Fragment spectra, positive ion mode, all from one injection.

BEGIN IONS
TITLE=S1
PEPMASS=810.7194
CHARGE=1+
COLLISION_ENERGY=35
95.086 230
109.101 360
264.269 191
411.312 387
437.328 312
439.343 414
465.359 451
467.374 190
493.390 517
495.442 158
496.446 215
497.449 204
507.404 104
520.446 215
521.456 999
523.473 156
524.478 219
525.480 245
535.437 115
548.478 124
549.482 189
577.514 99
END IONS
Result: Ion C49H96NO7+, likely [M+H]+ of C49H95NO7; structure open. This scan alone may not settle the call. Retention 599 s.
Assigned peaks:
- 95.086 = C7H11+
- 109.101 = C8H13+
- 264.269 = C18H34N+
- 411.312 = C24H43O5+
- 437.328 = C26H45O5+
- 439.343 = C26H47O5+
- 467.374 = C28H51O5+
- 495.442 = C31H59O4+
- 521.456 = C33H61O4+
- 523.473 = C33H63O4+
- 548.478 = C35H64O4+•
Possible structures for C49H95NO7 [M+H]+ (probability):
- 0.05 CCCCCCCCCCCCCC=CC(O)C(COC1CC(CO)C(O)C(O)C1O)NC(=O)CCCCCCCCCCCCCCCCCCCCCCC (in silico)
- 0.05 CCCCCCCCCCCCCC=CC(O)C(COC1OC(CO)C(O)C(O)C1C)NC(=O)CCCCCCCCCCCCCCCCCCCCCCC (in silico)
- 0.90 not listed

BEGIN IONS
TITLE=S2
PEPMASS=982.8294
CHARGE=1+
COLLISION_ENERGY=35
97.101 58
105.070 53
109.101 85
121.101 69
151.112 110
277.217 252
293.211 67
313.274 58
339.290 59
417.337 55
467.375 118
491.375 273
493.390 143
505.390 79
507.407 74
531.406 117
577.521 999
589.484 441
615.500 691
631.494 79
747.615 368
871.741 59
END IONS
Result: Small ions: 151.112 C10H15O+, 121.101 C9H13+, 109.101 C8H13+, 105.070 C8H9+, 97.101 C7H13+. Retention 599 s.

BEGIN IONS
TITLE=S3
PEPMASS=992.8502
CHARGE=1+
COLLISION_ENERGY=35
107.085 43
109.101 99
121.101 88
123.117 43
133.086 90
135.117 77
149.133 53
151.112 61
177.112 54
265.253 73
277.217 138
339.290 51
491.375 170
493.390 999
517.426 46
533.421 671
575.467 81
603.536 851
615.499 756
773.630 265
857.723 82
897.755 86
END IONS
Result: Small ions: 151.112 C10H15O+, 149.133 C11H17+, 135.117 C10H15+, 121.101 C9H13+, 109.101 C8H13+. Retention 600 s.

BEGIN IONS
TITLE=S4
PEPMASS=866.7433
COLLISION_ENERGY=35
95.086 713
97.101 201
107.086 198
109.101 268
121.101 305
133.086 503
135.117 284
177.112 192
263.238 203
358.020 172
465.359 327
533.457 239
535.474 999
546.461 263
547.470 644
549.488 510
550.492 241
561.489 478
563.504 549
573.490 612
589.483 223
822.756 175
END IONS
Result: Ion formula probably C52H100NO8+. The spectrum may be mixed. Retention 600 s.
Assigned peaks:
- 95.086 = C7H11+
- 97.101 = C7H13+
- 107.086 = C8H11+
- 109.101 = C8H13+
- 121.101 = C9H13+
- 135.117 = C10H15+
- 465.359 = C28H49O5+
- 533.457 = C34H61O4+
- 535.474 = C34H63O4+
- 549.488 = C35H65O4+
- 561.489 = C36H65O4+
- 563.504 = C36H67O4+
- 822.756 = C51H100NO6+

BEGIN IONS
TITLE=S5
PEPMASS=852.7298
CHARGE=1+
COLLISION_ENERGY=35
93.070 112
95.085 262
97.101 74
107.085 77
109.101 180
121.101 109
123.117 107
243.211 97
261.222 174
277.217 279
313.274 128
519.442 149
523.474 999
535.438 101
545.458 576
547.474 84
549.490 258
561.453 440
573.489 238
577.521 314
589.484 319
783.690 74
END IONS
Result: Ion C51H98NO8+, likely [M+NH4]+ of C51H94O8; structure open. Retention 600 s.
Assigned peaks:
- 93.070 = C7H9+
- 95.085 = C7H11+
- 97.101 = C7H13+
- 107.085 = C8H11+
- 109.101 = C8H13+
- 121.101 = C9H13+
- 123.117 = C9H15+
- 243.211 = C18H27+
- 261.222 = C18H29O+
- 277.217 = C18H29O2+
- 313.274 = C19H37O3+
- 519.442 = C33H59O4+
- 523.474 = C33H63O4+
- 535.438 = C33H59O5+
- 547.474 = C35H63O4+
- 549.490 = C35H65O4+
- 577.521 = C37H69O4+

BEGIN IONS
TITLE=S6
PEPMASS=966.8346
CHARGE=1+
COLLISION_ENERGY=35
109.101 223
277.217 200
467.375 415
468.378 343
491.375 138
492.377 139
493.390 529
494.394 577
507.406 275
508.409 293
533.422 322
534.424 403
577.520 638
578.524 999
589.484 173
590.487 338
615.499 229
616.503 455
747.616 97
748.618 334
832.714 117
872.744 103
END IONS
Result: Small ions: 109.101 C8H13+. Retention 600 s.

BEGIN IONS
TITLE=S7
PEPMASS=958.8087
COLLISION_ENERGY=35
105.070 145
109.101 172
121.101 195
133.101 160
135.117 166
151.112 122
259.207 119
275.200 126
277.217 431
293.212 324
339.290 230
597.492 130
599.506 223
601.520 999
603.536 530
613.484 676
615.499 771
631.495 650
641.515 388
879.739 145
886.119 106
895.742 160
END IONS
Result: Ion C59H108NO8+, likely [M+NH4]+ of C59H104O8; structure open. Retention 601 s.
Assigned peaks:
- 105.070 = C8H9+
- 109.101 = C8H13+
- 121.101 = C9H13+
- 135.117 = C10H15+
- 151.112 = C10H15O+
- 275.200 = C18H27O2+
- 277.217 = C18H29O2+
- 293.212 = C18H29O3+
- 339.290 = C21H39O3+
- 599.506 = C39H67O4+
- 601.520 = C39H69O4+
- 603.536 = C39H71O4+
- 613.484 = C39H65O5+
- 615.499 = C39H67O5+
- 631.495 = C39H67O6+
- 641.515 = C41H69O5+
- 895.742 = C57H99O7+

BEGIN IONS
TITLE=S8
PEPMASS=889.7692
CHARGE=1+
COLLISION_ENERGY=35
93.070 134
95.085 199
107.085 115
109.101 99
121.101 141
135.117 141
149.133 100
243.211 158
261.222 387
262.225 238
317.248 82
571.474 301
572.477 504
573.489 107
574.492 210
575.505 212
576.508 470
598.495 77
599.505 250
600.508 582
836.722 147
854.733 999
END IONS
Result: Ion formula probably C55H102NO7+. Retention 601 s.

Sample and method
Species: Homo sapiens
Instrument: Obitrap ID-X Tribrid
Clinical group: deceased body donor
Time: 2-10 days (fresh, pre-placement)
Material: tibial bone
Decomposition stage: Fresh
Method: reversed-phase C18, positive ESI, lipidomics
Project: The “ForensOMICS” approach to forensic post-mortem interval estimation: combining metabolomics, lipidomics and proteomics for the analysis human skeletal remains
